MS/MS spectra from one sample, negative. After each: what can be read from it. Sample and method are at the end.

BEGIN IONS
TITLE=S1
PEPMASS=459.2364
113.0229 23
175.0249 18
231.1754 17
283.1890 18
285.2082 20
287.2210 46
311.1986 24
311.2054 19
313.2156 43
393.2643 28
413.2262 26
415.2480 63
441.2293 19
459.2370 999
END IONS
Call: Precursor loses H2O to 441.2293, CO2 to 415.2480. Observed at 426 s. Collision energy 15.

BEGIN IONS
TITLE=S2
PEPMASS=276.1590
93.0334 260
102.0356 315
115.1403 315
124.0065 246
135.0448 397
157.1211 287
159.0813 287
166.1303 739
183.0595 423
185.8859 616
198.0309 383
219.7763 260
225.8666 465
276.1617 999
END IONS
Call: Ion formula probably C16H22NO3-. This scan alone may not settle the call. Observed at 403 s. Collision energy 15.

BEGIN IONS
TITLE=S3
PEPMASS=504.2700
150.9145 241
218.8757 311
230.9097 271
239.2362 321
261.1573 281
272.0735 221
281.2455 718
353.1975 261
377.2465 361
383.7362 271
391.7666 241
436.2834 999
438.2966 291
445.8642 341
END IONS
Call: Ion formula probably C22H44NNaO8P-. Another ion of the same compound would help confirm this. Observed at 539 s. Collision energy 15.

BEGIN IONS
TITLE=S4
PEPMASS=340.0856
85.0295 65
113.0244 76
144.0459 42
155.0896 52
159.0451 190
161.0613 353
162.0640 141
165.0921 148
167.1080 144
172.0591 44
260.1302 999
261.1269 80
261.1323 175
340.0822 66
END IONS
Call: Formula candidates: C15H18NO6S- 0.34. Precursor loses SO3 to 260.1302. Observed at 383 s. Collision energy 15.

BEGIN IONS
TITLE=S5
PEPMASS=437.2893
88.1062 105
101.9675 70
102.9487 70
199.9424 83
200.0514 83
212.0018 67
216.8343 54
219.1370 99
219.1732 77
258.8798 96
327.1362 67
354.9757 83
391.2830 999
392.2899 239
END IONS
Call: Ion formula probably C25H41O6-. Class: Steroids and steroid derivatives. Observed at 489 s. Collision energy 15.
Peaks:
- 391.2830: C24H39O4- (CH2O2 lost)

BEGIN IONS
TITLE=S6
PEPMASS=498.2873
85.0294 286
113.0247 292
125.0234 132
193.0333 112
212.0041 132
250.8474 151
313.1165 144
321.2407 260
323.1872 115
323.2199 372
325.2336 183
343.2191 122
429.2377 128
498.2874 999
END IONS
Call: No confident match or formula. Observed at 444 s. Collision energy 15.

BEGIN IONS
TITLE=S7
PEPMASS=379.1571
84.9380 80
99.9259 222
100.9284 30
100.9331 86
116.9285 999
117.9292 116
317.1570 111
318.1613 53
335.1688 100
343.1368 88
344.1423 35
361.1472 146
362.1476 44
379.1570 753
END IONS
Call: Reads as metal adduct ion. Observed at 586 s. Collision energy 15.

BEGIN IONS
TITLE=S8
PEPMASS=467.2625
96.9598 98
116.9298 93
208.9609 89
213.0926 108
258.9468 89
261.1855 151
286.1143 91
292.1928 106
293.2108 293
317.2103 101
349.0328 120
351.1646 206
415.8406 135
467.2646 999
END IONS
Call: Unknown. Observed at 444 s. Collision energy 15.

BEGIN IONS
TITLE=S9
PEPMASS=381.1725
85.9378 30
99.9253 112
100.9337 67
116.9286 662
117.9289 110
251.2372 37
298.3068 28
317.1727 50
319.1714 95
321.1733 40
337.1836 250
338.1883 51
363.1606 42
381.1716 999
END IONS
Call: Reads as chromium adduct ion (CrC18H33O5-). Observed at 611 s. Collision energy 15.

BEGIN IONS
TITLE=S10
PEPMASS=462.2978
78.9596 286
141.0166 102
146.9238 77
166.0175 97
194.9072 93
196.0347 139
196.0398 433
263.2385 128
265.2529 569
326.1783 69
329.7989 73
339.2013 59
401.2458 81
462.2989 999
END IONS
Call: Ion formula probably C23H45NO6P-. Observed at 548 s. Collision energy 15.

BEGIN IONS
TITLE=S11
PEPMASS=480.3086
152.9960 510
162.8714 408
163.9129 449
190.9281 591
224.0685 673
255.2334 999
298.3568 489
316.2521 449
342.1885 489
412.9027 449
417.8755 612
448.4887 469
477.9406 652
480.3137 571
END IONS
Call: Composition C23H47NO7P-; not identified further. Another ion of the same compound would help confirm this. Some main peaks are unassigned, so the spectrum may be mixed. Observed at 530 s. Collision energy 15.

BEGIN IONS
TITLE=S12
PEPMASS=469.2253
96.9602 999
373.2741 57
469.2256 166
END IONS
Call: Formula candidates: C24H37O7S- 0.27. Observed at 435 s. Collision energy 15.

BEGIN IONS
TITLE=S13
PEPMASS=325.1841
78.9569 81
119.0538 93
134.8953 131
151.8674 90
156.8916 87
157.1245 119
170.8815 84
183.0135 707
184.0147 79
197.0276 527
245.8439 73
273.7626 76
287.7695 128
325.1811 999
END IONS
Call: Formula candidates: C18H29O3S- 0.15. Observed at 814 s. Collision energy 15.

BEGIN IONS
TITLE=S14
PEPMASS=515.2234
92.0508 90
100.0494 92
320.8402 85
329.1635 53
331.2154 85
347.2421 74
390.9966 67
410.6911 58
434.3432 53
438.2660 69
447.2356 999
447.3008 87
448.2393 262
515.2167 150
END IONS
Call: Ion formula probably C26H36NaO9-. Another ion of the same compound would help confirm this. Observed at 491 s. Collision energy 15.
Peaks:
- 331.2154: C17H31O6-
- 329.1635: C16H25O7-

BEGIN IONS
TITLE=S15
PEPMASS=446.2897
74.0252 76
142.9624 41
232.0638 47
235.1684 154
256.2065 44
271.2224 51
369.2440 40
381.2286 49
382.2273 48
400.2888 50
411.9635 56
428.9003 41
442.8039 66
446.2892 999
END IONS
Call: Ion formula probably C26H40NO5-. Observed at 463 s. Collision energy 15.

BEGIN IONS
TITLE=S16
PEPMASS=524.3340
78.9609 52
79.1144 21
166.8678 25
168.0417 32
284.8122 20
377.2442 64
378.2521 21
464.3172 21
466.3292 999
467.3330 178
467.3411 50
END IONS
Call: Formula candidates: C27H46N3O7- 0.11. Observed at 539 s. Collision energy 15.

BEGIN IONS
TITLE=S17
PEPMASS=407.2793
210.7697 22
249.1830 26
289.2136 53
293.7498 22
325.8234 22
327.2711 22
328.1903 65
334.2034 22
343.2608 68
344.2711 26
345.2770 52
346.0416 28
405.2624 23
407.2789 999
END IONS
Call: Ion formula probably C24H39O5-. Observed at 450 s. Collision energy 15.

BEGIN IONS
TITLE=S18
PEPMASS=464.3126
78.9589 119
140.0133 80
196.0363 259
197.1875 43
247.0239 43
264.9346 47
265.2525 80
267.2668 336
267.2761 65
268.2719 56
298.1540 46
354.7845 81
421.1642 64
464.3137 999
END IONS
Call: Ion formula probably C23H47NO6P-. Observed at 576 s. Collision energy 15.

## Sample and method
Instrument: Waters SYNAPT G2-S
